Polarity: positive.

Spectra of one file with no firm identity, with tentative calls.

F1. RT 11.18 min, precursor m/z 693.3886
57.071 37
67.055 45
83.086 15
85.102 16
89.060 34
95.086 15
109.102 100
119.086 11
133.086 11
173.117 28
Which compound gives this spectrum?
Fragments with one fitting formula: 133.086 C6H13O3+, 119.086 C9H11+, 109.102 C8H13+, 95.086 C7H11+, 89.060 C4H9O2+, 85.102 C6H13+, 83.086 C6H11+, 67.055 C5H7+. Commonly read as 89.060 (polyethylene glycol unit), though other structures fit. Formula: undetermined. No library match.

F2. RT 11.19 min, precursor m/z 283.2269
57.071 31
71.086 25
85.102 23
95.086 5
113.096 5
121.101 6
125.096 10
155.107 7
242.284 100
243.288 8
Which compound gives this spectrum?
Tentative composition C17H31O3+. This spectrum alone may not be enough to confirm it. Much of the strong signal is not assigned to this ion.

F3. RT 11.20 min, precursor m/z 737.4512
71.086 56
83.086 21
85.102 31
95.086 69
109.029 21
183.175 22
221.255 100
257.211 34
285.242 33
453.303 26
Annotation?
Fragments with one fitting formula: 109.029 C6H5O2+, 95.086 C7H11+, 85.102 C6H13+, 83.086 C6H11+, 71.086 C5H11+. Formula: undetermined. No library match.

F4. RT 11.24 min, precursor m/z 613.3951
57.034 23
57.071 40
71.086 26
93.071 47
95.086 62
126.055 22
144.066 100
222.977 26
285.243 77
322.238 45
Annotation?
Tentative composition C33H57O10+.

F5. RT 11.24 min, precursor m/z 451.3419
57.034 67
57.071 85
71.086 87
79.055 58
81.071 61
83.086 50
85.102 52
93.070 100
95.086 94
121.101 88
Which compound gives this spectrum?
Tentative composition C27H47O5+.
Peak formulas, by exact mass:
- 57.034 = C3H5O+
- 57.071 = C4H9+
- 71.086 = C5H11+
- 79.055 = C6H7+
- 81.071 = C6H9+
- 83.086 = C6H11+
- 85.102 = C6H13+
- 93.070 = C7H9+
- 95.086 = C7H11+

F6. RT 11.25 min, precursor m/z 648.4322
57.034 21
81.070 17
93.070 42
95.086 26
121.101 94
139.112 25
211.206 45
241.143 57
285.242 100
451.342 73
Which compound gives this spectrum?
Fragments with one fitting formula: 95.086 C7H11+, 93.070 C7H9+, 81.070 C6H9+, 57.034 C3H5O+. Formula: undetermined. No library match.

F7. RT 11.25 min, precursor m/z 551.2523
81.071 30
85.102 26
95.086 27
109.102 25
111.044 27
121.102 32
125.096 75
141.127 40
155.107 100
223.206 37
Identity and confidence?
Fragments with one fitting formula: 125.096 C8H13O+, 111.044 C6H7O2+, 109.102 C8H13+, 95.086 C7H11+, 85.102 C6H13+, 81.071 C6H9+. Formula: undetermined. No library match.

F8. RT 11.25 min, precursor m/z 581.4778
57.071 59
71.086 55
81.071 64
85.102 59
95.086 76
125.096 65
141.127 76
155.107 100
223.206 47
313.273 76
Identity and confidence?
Tentative composition C35H65O6+.
Peak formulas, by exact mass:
- 57.071 = C4H9+
- 71.086 = C5H11+
- 81.071 = C6H9+
- 85.102 = C6H13+
- 95.086 = C7H11+
- 125.096 = C8H13O+
- 141.127 = C9H17O+
- 155.107 = C9H15O2+

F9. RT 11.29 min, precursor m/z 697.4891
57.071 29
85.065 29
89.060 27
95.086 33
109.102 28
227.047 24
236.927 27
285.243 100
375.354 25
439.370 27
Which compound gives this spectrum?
Fragments with one fitting formula: 109.102 C8H13+, 95.086 C7H11+, 89.060 C4H9O2+, 85.065 C5H9O+, 57.071 C4H9+. Commonly read as 89.060 (polyethylene glycol unit), though other structures fit. Formula: undetermined. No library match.

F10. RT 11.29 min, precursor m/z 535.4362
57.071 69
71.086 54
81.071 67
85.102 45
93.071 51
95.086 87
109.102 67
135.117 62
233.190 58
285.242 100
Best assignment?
Tentative composition C33H59O5+. Class: Glycerolipids.
Peak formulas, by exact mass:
- 57.071 = C4H9+
- 71.086 = C5H11+
- 81.071 = C6H9+
- 85.102 = C6H13+
- 93.071 = C7H9+
- 95.086 = C7H11+
- 109.102 = C8H13+
- 233.190 = C16H25O+

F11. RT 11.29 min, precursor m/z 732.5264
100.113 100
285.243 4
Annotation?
Tentatively CCC(C)C(C(CC(=O)N1CCCC1C(OC)C(C)C(=O)NC(C)C(O)c1ccccc1)OC)N(C)C(=O)C(NC(=O)C(C(C)C)N(C)C)C(C)C or a related isomer (C40H69N5O7, [M+H]+). Class: Peptidomimetics.
Peak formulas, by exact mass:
- 100.113 = C6H14N+
Possible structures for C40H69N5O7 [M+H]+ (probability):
- CCC(C)C(C(CC(=O)N1CCCC1C(OC)C(C)C(=O)NC(C)C(O)c1ccccc1)OC)N(C)C(=O)C(NC(=O)C(C(C)C)N(C)C)C(C)C, p=0.42
- none of these, p=0.58

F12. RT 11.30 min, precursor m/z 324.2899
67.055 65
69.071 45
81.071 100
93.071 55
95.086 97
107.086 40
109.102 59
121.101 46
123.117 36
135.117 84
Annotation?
Likely formula C20H34O2 ([M+NH4]+, ion C20H38NO2+).
Peak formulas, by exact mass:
- 67.055 = C5H7+
- 69.071 = C5H9+
- 81.071 = C6H9+
- 93.071 = C7H9+
- 95.086 = C7H11+
- 107.086 = C8H11+
- 109.102 = C8H13+

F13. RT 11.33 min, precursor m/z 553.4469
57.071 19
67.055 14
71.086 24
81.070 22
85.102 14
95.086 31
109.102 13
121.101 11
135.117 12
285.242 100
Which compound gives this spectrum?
Tentative composition C33H61O6+. Another ion of the same compound would help confirm this.
Peak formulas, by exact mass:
- 57.071 = C4H9+
- 67.055 = C5H7+
- 71.086 = C5H11+
- 81.070 = C6H9+
- 85.102 = C6H13+
- 95.086 = C7H11+
- 109.102 = C8H13+

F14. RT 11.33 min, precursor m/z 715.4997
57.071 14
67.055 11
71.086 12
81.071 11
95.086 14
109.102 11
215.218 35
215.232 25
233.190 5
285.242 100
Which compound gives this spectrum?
Tentative composition C40H67N4O7+. Another ion of the same compound would help confirm this.
Peak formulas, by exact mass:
- 57.071 = C4H9+
- 67.055 = C5H7+
- 71.086 = C5H11+
- 81.071 = C6H9+
- 95.086 = C7H11+
- 109.102 = C8H13+

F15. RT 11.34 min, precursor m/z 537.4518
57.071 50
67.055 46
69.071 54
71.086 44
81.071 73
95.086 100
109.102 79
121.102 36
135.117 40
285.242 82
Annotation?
Likely formula C33H60O5 ([M+H]+, ion C33H61O5+). Class: Glycerolipids.
Peak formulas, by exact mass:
- 57.071 = C4H9+
- 67.055 = C5H7+
- 69.071 = C5H9+
- 71.086 = C5H11+
- 81.071 = C6H9+
- 95.086 = C7H11+
- 109.102 = C8H13+

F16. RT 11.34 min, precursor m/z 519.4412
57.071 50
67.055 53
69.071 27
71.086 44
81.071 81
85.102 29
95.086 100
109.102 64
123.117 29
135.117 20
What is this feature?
Tentative composition C33H59O4+.
Peak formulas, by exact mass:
- 57.071 = C4H9+
- 67.055 = C5H7+
- 69.071 = C5H9+
- 71.086 = C5H11+
- 81.071 = C6H9+
- 85.102 = C6H13+
- 95.086 = C7H11+
- 109.102 = C8H13+

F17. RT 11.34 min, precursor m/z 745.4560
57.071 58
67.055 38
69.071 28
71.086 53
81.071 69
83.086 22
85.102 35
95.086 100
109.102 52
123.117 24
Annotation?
Fragments with one fitting formula: 109.102 C8H13+, 95.086 C7H11+, 85.102 C6H13+, 83.086 C6H11+, 81.071 C6H9+, 71.086 C5H11+, 69.071 C5H9+, 67.055 C5H7+. Formula: undetermined. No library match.

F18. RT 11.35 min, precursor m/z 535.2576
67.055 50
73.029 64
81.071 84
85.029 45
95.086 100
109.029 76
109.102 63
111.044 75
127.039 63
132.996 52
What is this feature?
Fragments with one fitting formula: 127.039 C6H7O3+, 111.044 C6H7O2+, 109.102 C8H13+, 109.029 C6H5O2+, 95.086 C7H11+, 85.029 C4H5O2+, 81.071 C6H9+, 73.029 C3H5O2+, 67.055 C5H7+. Formula: undetermined. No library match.

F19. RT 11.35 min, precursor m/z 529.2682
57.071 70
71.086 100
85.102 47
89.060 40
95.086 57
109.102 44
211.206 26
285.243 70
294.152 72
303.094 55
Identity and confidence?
Tentative composition C23H45O11S+. Another ion of the same compound would help confirm this.
Peak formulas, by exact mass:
- 57.071 = C4H9+
- 71.086 = C5H11+
- 85.102 = C6H13+
- 89.060 = C4H9O2+
- 95.086 = C7H11+
- 109.102 = C8H13+
- 211.206 = C14H27O+
- 303.094 = C9H19O11+

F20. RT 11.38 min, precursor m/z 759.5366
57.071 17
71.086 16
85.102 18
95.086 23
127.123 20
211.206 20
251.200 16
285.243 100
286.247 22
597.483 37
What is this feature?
Tentative composition C40H75N2O11+.

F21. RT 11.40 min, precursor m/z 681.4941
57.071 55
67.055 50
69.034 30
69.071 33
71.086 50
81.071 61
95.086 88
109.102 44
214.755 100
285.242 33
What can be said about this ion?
Fragments with one fitting formula: 109.102 C8H13+, 95.086 C7H11+, 81.071 C6H9+, 71.086 C5H11+, 69.071 C5H9+, 69.034 C4H5O+, 67.055 C5H7+, 57.071 C4H9+. Formula: undetermined. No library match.

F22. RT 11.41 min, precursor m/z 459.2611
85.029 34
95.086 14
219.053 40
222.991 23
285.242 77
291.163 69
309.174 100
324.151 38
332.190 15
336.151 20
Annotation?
Fragments with one fitting formula: 95.086 C7H11+, 85.029 C4H5O2+. Formula: undetermined. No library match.

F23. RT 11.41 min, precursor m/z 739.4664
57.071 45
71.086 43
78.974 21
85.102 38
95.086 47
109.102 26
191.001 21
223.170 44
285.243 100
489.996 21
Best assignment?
Tentative composition C37H71O12S+.
Peak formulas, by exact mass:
- 57.071 = C4H9+
- 71.086 = C5H11+
- 85.102 = C6H13+
- 95.086 = C7H11+
- 109.102 = C8H13+
- 191.001 = C6H7O5S+
- 223.170 = C14H23O2+

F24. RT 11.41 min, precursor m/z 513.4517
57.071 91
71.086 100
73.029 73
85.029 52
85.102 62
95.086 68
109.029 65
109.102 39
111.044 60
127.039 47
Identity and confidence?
Tentative composition C31H61O5+.
Peak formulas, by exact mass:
- 57.071 = C4H9+
- 71.086 = C5H11+
- 73.029 = C3H5O2+
- 85.029 = C4H5O2+
- 85.102 = C6H13+
- 95.086 = C7H11+
- 109.029 = C6H5O2+
- 109.102 = C8H13+
- 111.044 = C6H7O2+
- 127.039 = C6H7O3+

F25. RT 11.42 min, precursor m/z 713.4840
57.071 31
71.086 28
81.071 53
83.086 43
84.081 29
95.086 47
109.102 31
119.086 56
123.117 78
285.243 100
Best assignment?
Fragments with one fitting formula: 119.086 C9H11+, 109.102 C8H13+, 95.086 C7H11+, 84.081 C5H10N+, 83.086 C6H11+, 81.071 C6H9+, 71.086 C5H11+. Commonly read as 84.081 (lysine or pipecolate immonium), though other structures fit. Formula: undetermined. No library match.

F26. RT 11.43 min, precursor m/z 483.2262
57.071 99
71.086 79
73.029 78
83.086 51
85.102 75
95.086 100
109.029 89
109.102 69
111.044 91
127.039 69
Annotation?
Fragments with one fitting formula: 127.039 C6H7O3+, 111.044 C6H7O2+, 109.102 C8H13+, 109.029 C6H5O2+, 95.086 C7H11+, 85.102 C6H13+, 83.086 C6H11+, 73.029 C3H5O2+, 71.086 C5H11+, 57.071 C4H9+. Formula: undetermined. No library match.

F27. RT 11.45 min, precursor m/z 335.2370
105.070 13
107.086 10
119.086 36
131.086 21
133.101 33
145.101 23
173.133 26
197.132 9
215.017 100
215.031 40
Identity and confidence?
Fragments with one fitting formula: 119.086 C9H11+, 107.086 C8H11+, 105.070 C8H9+. Formula: undetermined. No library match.

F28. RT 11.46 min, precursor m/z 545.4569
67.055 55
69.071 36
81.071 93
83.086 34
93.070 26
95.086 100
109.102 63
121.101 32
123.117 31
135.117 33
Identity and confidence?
Tentative composition C35H61O4+.
Peak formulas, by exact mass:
- 67.055 = C5H7+
- 69.071 = C5H9+
- 81.071 = C6H9+
- 83.086 = C6H11+
- 93.070 = C7H9+
- 95.086 = C7H11+
- 109.102 = C8H13+

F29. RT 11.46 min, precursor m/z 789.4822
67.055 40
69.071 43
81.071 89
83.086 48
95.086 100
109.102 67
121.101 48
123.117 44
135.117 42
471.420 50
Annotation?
Fragments with one fitting formula: 109.102 C8H13+, 95.086 C7H11+, 83.086 C6H11+, 81.071 C6H9+, 69.071 C5H9+, 67.055 C5H7+. Formula: undetermined. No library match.

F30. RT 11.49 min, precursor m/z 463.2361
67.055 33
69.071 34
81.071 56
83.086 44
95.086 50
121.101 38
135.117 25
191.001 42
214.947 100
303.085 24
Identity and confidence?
Fragments with one fitting formula: 95.086 C7H11+, 83.086 C6H11+, 81.071 C6H9+, 69.071 C5H9+, 67.055 C5H7+. Formula: undetermined. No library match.

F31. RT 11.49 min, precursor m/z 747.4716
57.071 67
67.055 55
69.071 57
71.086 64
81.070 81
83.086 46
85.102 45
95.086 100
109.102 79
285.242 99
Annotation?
Fragments with one fitting formula: 109.102 C8H13+, 95.086 C7H11+, 85.102 C6H13+, 83.086 C6H11+, 81.070 C6H9+, 71.086 C5H11+, 69.071 C5H9+, 67.055 C5H7+, 57.071 C4H9+. Formula: undetermined. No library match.

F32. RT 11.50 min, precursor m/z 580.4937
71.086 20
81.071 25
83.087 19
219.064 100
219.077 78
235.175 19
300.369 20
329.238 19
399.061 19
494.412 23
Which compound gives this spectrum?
Tentative composition C35H66NO5+. Another ion of the same compound would help confirm this. Much of the strong signal is not assigned to this ion.

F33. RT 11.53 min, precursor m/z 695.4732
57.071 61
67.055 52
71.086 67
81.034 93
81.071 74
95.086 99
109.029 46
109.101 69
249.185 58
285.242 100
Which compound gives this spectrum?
Fragments with one fitting formula: 109.101 C8H13+, 109.029 C6H5O2+, 95.086 C7H11+, 81.071 C6H9+, 81.034 C5H5O+, 71.086 C5H11+, 67.055 C5H7+. Formula: undetermined. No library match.

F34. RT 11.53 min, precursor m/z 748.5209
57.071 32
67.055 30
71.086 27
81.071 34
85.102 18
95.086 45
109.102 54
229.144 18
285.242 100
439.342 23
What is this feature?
Fragments with one fitting formula: 109.102 C8H13+, 95.086 C7H11+, 85.102 C6H13+, 81.071 C6H9+, 71.086 C5H11+, 67.055 C5H7+. Formula: undetermined. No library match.
